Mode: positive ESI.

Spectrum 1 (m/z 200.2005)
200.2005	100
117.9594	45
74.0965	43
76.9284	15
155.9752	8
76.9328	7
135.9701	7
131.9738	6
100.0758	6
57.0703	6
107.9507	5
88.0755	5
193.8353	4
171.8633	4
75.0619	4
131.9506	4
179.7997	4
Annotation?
Best ion formula, uncertain: C12H26NO+. This scan alone may not settle the call. RT 6.0 min.

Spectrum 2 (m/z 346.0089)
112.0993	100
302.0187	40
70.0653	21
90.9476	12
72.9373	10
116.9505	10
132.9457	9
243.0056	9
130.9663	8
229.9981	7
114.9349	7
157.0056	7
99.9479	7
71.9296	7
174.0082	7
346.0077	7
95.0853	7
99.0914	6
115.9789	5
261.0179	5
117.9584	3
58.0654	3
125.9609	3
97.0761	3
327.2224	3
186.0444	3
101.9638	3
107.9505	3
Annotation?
Likely iron adduct ion: FeC10H14N2O8+. RT 6.1 min.

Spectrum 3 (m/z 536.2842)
151.0389	100	C8H7O3+
95.0854	70	C7H11+
81.0699	58	C6H9+
109.1011	46	C8H13+
67.0546	35	C5H7+
325.2166	34	C22H29O2+
133.0644	27	C9H9O+
123.1166	25	C9H15+
147.0806	24	C10H11O+
191.0697	19	C11H11O3+
121.1011	18	C9H13+
85.0284	15	C4H5O2+
145.0645	15	C10H9O+
343.2277	13	C22H31O3+ (loss of C6H11NO6)
161.0959	13	C11H13O+
107.0487	12	C7H7O+
135.1166	11	C10H15+
159.0806	11	C11H11O+
107.0850	10	C8H11+
93.0699	7	C7H9+
175.0751	6	C11H11O2+
147.1166	6	C11H15+
105.0700	6	C8H9+
79.0543	6	C6H7+
131.0340	6	C5H7O4+
161.0593	5	C10H9O2+
307.2044	5	C22H27O+
161.1322	5	C12H17+
Annotation?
C28H42NO9+; most likely C28H38O9 as [M+NH4]+. No structure assigned. RT 6.1 min.

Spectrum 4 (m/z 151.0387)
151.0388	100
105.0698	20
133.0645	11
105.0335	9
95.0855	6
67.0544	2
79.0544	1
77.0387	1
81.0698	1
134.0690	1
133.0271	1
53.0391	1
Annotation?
Best ion formula, uncertain: C8H7O3+. This spectrum alone may not be enough to confirm it. RT 6.1 min.

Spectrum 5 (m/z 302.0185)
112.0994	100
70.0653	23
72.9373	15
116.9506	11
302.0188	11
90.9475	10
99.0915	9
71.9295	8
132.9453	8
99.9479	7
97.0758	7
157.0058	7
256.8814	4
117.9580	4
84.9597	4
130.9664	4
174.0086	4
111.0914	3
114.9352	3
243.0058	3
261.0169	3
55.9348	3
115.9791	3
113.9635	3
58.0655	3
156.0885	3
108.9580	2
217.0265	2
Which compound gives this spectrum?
By mass alone: 99.0915 C5H11N2+, 97.0758 C5H9N2+, 70.0653 C4H8N+. Possible markers: 70.0653 (proline immonium). No confident formula. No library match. RT 6.2 min.

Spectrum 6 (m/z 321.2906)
321.2894	100	precursor
69.0450	88	C3H5N2+
95.0857	15	C7H11+
274.8534	8
111.9864	7
96.9561	6
What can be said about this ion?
Best ion formula, uncertain: C20H37N2O+. RT 6.3 min.

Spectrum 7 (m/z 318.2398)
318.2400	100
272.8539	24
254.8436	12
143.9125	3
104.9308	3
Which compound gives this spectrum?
The ion is C18H33NNaO2+. This ion alone may not settle the call. RT 6.3 min.

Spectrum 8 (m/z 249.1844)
249.1847	100	precursor
193.1221	58	C12H17O2+ (loss of C4H8)
57.0704	27	C4H9+ (loss of C12H16O2)
137.0597	7	C8H9O2+ (loss of C8H16)
95.0857	7	C7H11+ (loss of C9H14O2)
121.1013	6	C9H13+ (loss of C7H12O2)
107.0855	5	C8H11+ (loss of C8H14O2)
81.0699	4	C6H9+ (loss of C10H16O2)
93.0698	4	C7H9+ (loss of C9H16O2)
127.0457	4
226.9547	4
215.1716	3
What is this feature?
Tentatively 3',5'-Bis(tert-butyl)-4'-hydroxyacetophenone, CC(=O)c1cc(C(C)(C)C)c(O)c(C(C)(C)C)c1 (C16H24O2, [M+H]+). RT 6.3 min.
Possible structures for C16H24O2 [M+H]+ (probability): 3',5'-Bis(tert-butyl)-4'-hydroxyacetophenone, CC(=O)c1cc(C(C)(C)C)c(O)c(C(C)(C)C)c1 (0.62); none of these (0.38)

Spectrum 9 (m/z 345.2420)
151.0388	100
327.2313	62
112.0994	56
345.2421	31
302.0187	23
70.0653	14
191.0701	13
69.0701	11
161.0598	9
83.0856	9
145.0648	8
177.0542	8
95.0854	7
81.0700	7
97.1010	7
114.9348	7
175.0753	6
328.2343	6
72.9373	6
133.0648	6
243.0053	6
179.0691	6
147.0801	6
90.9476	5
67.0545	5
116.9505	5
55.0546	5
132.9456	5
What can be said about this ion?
Losses from the precursor: H2O to 327.2313. By mass alone: 97.1010 C7H13+, 95.0854 C7H11+, 83.0856 C6H11+, 81.0700 C6H9+, 70.0653 C4H8N+, 69.0701 C5H9+, 67.0545 C5H7+, 55.0546 C4H7+. No confident formula. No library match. RT 6.4 min.

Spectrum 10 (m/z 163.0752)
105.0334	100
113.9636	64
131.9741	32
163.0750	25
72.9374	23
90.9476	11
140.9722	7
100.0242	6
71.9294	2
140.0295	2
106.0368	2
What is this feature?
The ion is C10H11O2+. Much of the strong signal is not assigned to this ion. RT 6.6 min.

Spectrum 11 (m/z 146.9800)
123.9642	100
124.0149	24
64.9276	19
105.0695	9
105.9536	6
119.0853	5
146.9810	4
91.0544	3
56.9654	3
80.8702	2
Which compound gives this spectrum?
Likely inorganic or metal-containing ion. This scan alone may not settle the call. RT 6.6 min.

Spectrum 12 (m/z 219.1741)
219.1741	100	precursor
57.0703	16	C4H9+ (loss of C11H14O)
154.9739	14
163.1117	10	C11H15O+ (loss of C4H8)
203.1433	4	C14H19O+ (loss of CH4)
188.1205	2
135.1163	2	C10H15+ (loss of C5H8O)
Best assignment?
C15H23O+; most likely C15H22O as [M+H]+. No structure assigned. RT 6.6 min.
Possible structures (probability): 3,5-Di-tert-butylbenzaldehyde, CC(C)(C)c1cc(C=O)cc(C(C)(C)C)c1 as [M+H]+ (0.35); 3,5-Di-tert-butyl-4-hydroxybenzyl alcohol, CC(C)(C)c1cc(CO)cc(C(C)(C)C)c1O as [M+H-H2O]+ (0.08); none of these (0.57)

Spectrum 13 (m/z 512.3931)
312.2888	100	C19H38NO2+
255.2313	53	C16H31O2+
123.1166	43	C9H15+
102.0912	35	C5H12NO+
512.3947	30	precursor
81.0699	17	C6H9+
313.2927	7
256.2344	7
84.0808	3
338.3049	3
95.0857	3
57.0702	2
62.0603	2
364.8152	2
Annotation?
C29H54NO6+; most likely C29H53NO6 as [M+H]+. No structure assigned. RT 6.6 min.
Possible structures for C29H53NO6 [M+H]+ (probability): CCCCCCCCCCCCCC(=O)OCCN1C(C)(C)CC(OC(=O)CCC(=O)O)CC1(C)C (in silico) (0.17); none of these (0.83)

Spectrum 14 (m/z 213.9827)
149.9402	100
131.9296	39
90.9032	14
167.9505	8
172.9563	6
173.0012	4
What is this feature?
Likely inorganic or metal-containing ion. RT 6.7 min.

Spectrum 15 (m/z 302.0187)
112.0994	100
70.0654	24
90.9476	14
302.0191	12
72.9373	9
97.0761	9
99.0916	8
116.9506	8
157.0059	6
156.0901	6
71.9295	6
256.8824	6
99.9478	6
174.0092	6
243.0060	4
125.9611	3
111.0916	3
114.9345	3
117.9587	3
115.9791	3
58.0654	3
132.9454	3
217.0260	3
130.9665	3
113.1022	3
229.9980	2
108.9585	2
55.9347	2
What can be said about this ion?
By mass alone: 99.0916 C5H11N2+, 97.0761 C5H9N2+, 70.0654 C4H8N+. Possible markers: 70.0654 (proline immonium). No confident formula. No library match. RT 6.7 min.

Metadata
Species: Homo sapiens
Mass spectrometer: Q Exactive
Material: blood plasma
Method: C18 positive mode Q Exactive
Sampling clock time: 5:20
Time: Visit2
Extract: methanol-water (4:1)
Clinical group: sleep deprivation
Study: ONR Primary - Human-Plasma
